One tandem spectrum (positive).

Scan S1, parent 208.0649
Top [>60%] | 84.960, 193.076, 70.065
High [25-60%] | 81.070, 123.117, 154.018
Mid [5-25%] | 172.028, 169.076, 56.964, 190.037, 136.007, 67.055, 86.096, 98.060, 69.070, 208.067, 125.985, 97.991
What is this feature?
Fragments with one fitting formula: 98.060 C5H8NO+, 81.070 C6H9+, 70.065 C4H8N+, 69.070 C5H9+, 67.055 C5H7+. Possible markers: 70.065 (proline immonium). RT 1093 s.

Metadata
Organism: Streptomyces
Acquired on: maXis
Preparation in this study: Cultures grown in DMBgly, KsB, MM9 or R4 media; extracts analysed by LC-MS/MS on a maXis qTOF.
Sample metadata: strain: SW4; medium: R4
Study: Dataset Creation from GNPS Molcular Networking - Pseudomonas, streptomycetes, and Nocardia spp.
